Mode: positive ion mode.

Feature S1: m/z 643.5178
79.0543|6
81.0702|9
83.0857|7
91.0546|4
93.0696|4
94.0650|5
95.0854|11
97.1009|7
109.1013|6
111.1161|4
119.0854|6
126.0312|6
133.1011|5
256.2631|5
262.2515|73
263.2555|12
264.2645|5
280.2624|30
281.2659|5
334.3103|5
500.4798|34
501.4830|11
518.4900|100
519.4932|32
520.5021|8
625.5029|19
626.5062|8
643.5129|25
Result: Ion C36H72N2O5P+, likely [M+H]+ of C36H71N2O5P; structure open. Retention time: 23.8 min.

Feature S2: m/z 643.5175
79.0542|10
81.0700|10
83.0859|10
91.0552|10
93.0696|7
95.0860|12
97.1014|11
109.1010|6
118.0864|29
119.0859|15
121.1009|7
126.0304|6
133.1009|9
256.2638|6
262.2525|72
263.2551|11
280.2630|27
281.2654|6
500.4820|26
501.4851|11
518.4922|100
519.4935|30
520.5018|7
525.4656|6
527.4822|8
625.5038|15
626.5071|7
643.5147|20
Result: Tentative composition C36H72N2O5P+. Estimated probability 0.73. Retention time: 23.6 min.
Chance of each structure for C36H71N2O5P [M+H]+: CCCCCCCCCC=CCCC=CC(O)C(COP(=O)(O)CCN)NC(=O)CCCCCCCCCCCCCCC 33%; none of these 67%
Peaks: 79.0542: C6H7+; 81.0700: C6H9+; 83.0859: C6H11+; 91.0552: C7H7+; 93.0696: C7H9+; 95.0860: C7H11+; 97.1014: C7H13+; 109.1010: C8H13+; 118.0864: C5H12NO2+; 119.0859: C9H11+; 121.1009: C9H13+; 133.1009: C10H13+; 256.2638: C16H34NO+; 262.2525: C18H32N+; 280.2630: C18H34NO+; 500.4820: C34H62NO+; 518.4922: C34H64NO2+; 625.5038: C36H70N2O4P+ (loss of H2O); 643.5147: C36H72N2O5P+ precursor

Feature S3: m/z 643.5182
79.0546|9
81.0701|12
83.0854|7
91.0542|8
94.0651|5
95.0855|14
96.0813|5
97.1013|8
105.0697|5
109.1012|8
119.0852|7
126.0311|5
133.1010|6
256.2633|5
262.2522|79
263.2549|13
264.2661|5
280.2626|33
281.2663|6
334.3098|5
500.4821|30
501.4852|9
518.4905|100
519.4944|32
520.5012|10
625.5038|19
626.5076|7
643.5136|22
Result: Ion C36H72N2O5P+, likely [M+H]+ of C36H71N2O5P; structure open. Estimated probability 0.70. Retention time: 23.7 min.
Chance of each structure for C36H71N2O5P [M+H]+: CCCCCCCCCC=CCCC=CC(O)C(COP(=O)(O)CCN)NC(=O)CCCCCCCCCCCCCCC 34%; none of these 66%
Peaks: 79.0546: C6H7+; 81.0701: C6H9+; 83.0854: C6H11+; 91.0542: C7H7+; 94.0651: C6H8N+; 95.0855: C7H11+; 96.0813: C6H10N+; 97.1013: C7H13+; 105.0697: C8H9+; 109.1012: C8H13+; 119.0852: C9H11+; 126.0311: C2H9NO3P+; 133.1010: C10H13+; 256.2633: C16H34NO+; 262.2522: C18H32N+; 280.2626: C18H34NO+; 334.3098: C22H40NO+; 500.4821: C34H62NO+; 518.4905: C34H64NO2+; 625.5038: C36H70N2O4P+ (loss of H2O); 643.5136: C36H72N2O5P+ precursor

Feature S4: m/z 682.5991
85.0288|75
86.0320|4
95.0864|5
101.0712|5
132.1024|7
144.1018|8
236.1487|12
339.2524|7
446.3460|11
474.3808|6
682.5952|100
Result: Tentative formulas, best first: C41H80NO6+ 0.74. If C41H80NO6+: peaks explained: 474.3808 C26H52NO6+, 446.3460 C24H48NO6+, 339.2524 C20H35O4+, 236.1487 C10H22NO5+, 95.0864 C7H11+, 85.0288 C4H5O2+. Retention time: 23.6 min.

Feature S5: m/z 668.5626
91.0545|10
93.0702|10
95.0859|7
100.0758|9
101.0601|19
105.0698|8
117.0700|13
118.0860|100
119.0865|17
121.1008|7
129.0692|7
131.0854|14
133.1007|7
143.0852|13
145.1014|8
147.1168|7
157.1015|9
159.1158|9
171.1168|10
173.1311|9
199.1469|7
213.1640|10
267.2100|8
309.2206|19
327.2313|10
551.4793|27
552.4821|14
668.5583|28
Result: Small ions: 171.1168 C13H15+, 157.1015 C12H13+, 147.1168 C11H15+, 145.1014 C11H13+, 143.0852 C11H11+, 133.1007 C10H13+, 131.0854 C10H11+, 129.0692 C10H9+, 121.1008 C9H13+, 118.0860 C5H12NO2+, 117.0700 C9H9+, 105.0698 C8H9+, 101.0601 C5H9O2+, 100.0758 C5H10NO+, 95.0859 C7H11+, 93.0702 C7H9+, 91.0545 C7H7+. Retention time: 23.5 min.

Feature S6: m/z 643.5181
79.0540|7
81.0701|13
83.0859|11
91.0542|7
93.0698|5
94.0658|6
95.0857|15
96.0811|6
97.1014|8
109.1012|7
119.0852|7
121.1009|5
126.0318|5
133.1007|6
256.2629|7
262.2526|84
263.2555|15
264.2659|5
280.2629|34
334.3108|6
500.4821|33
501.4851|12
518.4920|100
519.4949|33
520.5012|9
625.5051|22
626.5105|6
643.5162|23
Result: Tentatively CCCCCCCCCC=CCCC=CC(O)C(COP(=O)(O)CCN)NC(=O)CCCCCCCCCCCCCCC or a related isomer (C36H71N2O5P, [M+H]+). Estimated probability 0.63. Retention time: 24.0 min.
Chance of each structure for C36H71N2O5P [M+H]+: CCCCCCCCCC=CCCC=CC(O)C(COP(=O)(O)CCN)NC(=O)CCCCCCCCCCCCCCC 63%; none of these 37%
Peaks: 79.0540: C6H7+; 81.0701: C6H9+; 83.0859: C6H11+; 91.0542: C7H7+; 93.0698: C7H9+; 94.0658: C6H8N+; 95.0857: C7H11+; 96.0811: C6H10N+; 97.1014: C7H13+; 109.1012: C8H13+; 119.0852: C9H11+; 121.1009: C9H13+; 126.0318: C2H9NO3P+; 133.1007: C10H13+; 256.2629: C16H34NO+; 262.2526: C18H32N+; 280.2629: C18H34NO+; 334.3108: C22H40NO+; 500.4821: C34H62NO+; 518.4920: C34H64NO2+; 625.5051: C36H70N2O4P+ (loss of H2O); 643.5162: C36H72N2O5P+ precursor

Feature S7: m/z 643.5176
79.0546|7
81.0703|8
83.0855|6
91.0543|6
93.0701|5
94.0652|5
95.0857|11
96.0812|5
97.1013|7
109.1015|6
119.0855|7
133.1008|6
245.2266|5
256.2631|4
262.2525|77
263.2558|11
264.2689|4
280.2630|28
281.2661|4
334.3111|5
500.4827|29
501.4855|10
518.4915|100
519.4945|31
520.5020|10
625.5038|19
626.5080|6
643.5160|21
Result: Ion C36H72N2O5P+, likely [M+H]+ of C36H71N2O5P; structure open. Estimated probability 0.70. Retention time: 23.8 min.
Chance of each structure for C36H71N2O5P [M+H]+: CCCCCCCCCC=CCCC=CC(O)C(COP(=O)(O)CCN)NC(=O)CCCCCCCCCCCCCCC 34%; none of these 66%
Peaks: 79.0546: C6H7+; 81.0703: C6H9+; 83.0855: C6H11+; 91.0543: C7H7+; 93.0701: C7H9+; 94.0652: C6H8N+; 95.0857: C7H11+; 96.0812: C6H10N+; 97.1013: C7H13+; 109.1015: C8H13+; 119.0855: C9H11+; 133.1008: C10H13+; 245.2266: C18H29+; 256.2631: C16H34NO+; 262.2525: C18H32N+; 264.2689: C18H34N+; 280.2630: C18H34NO+; 334.3111: C22H40NO+; 500.4827: C34H62NO+; 518.4915: C34H64NO2+; 625.5038: C36H70N2O4P+ (loss of H2O); 643.5160: C36H72N2O5P+ precursor

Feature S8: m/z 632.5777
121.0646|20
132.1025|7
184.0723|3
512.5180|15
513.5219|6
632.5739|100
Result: Small ions: 132.1025 C6H14NO2+, 121.0646 C8H9O+. Retention time: 23.5 min.

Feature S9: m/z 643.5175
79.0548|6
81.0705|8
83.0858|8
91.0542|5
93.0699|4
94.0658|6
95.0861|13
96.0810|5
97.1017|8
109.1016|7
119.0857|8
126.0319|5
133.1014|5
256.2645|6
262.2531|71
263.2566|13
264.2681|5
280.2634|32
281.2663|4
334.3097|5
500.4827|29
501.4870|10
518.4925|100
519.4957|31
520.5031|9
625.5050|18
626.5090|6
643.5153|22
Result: Ion C36H72N2O5P+, likely [M+H]+ of C36H71N2O5P; structure open. Estimated probability 0.70. Retention time: 24.0 min.
Chance of each structure for C36H71N2O5P [M+H]+: CCCCCCCCCC=CCCC=CC(O)C(COP(=O)(O)CCN)NC(=O)CCCCCCCCCCCCCCC 34%; none of these 66%
Peaks: 79.0548: C6H7+; 81.0705: C6H9+; 83.0858: C6H11+; 91.0542: C7H7+; 93.0699: C7H9+; 94.0658: C6H8N+; 95.0861: C7H11+; 96.0810: C6H10N+; 97.1017: C7H13+; 109.1016: C8H13+; 119.0857: C9H11+; 126.0319: C2H9NO3P+; 133.1014: C10H13+; 256.2645: C16H34NO+; 262.2531: C18H32N+; 264.2681: C18H34N+; 280.2634: C18H34NO+; 334.3097: C22H40NO+; 500.4827: C34H62NO+; 518.4925: C34H64NO2+; 625.5050: C36H70N2O4P+ (loss of H2O); 643.5153: C36H72N2O5P+ precursor

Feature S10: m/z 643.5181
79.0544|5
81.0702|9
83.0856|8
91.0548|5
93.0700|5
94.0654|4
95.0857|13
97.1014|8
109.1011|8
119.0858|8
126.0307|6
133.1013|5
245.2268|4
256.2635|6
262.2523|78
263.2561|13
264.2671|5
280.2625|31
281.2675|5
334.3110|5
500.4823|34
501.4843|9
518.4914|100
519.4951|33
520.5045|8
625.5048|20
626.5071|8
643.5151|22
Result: Ion C36H72N2O5P+, likely [M+H]+ of C36H71N2O5P; structure open. Estimated probability 0.70. Retention time: 24.0 min.
Chance of each structure for C36H71N2O5P [M+H]+: CCCCCCCCCC=CCCC=CC(O)C(COP(=O)(O)CCN)NC(=O)CCCCCCCCCCCCCCC 34%; none of these 66%
Peaks: 79.0544: C6H7+; 81.0702: C6H9+; 83.0856: C6H11+; 91.0548: C7H7+; 93.0700: C7H9+; 94.0654: C6H8N+; 95.0857: C7H11+; 97.1014: C7H13+; 109.1011: C8H13+; 119.0858: C9H11+; 126.0307: C2H9NO3P+; 133.1013: C10H13+; 245.2268: C18H29+; 256.2635: C16H34NO+; 262.2523: C18H32N+; 280.2625: C18H34NO+; 334.3110: C22H40NO+; 500.4823: C34H62NO+; 518.4914: C34H64NO2+; 625.5048: C36H70N2O4P+ (loss of H2O); 643.5151: C36H72N2O5P+ precursor

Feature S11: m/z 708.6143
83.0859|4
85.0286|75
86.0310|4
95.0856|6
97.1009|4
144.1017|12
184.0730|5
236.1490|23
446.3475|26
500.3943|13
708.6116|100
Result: Tentative formulas, best first: C43H82NO6+ 0.78. If C43H82NO6+: main product ions: 500.3943 C28H54NO6+, 446.3475 C24H48NO6+, 236.1490 C10H22NO5+, 97.1009 C7H13+, 95.0856 C7H11+, 85.0286 C4H5O2+, 83.0859 C6H11+. Retention time: 23.6 min.

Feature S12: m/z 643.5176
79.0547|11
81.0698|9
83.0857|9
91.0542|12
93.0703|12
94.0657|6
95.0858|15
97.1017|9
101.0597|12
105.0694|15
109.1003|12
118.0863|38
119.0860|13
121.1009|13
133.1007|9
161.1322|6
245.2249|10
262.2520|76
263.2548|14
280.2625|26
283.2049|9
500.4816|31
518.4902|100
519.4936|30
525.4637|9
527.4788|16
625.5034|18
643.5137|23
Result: Tentative composition C36H72N2O5P+. Estimated probability 0.73. Retention time: 23.5 min.
Chance of each structure for C36H71N2O5P [M+H]+: CCCCCCCCCC=CCCC=CC(O)C(COP(=O)(O)CCN)NC(=O)CCCCCCCCCCCCCCC 33%; none of these 67%
Peaks: 79.0547: C6H7+; 81.0698: C6H9+; 83.0857: C6H11+; 91.0542: C7H7+; 93.0703: C7H9+; 94.0657: C6H8N+; 95.0858: C7H11+; 97.1017: C7H13+; 101.0597: C5H9O2+; 105.0694: C8H9+; 109.1003: C8H13+; 118.0863: C5H12NO2+; 119.0860: C9H11+; 121.1009: C9H13+; 133.1007: C10H13+; 161.1322: C12H17+; 262.2520: C18H32N+; 280.2625: C18H34NO+; 283.2049: C20H27O+; 500.4816: C34H62NO+; 625.5034: C36H70N2O4P+ (loss of H2O); 643.5137: C36H72N2O5P+ precursor

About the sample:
Organism or sample type: Orbicella faveolata
Mass spectrometer: impact II
Preparation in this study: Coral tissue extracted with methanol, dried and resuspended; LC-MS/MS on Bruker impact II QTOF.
Run details: setting: Looe; material: coral tissue extract; time: Winter; health: healthy (SCTLD absent)
Project: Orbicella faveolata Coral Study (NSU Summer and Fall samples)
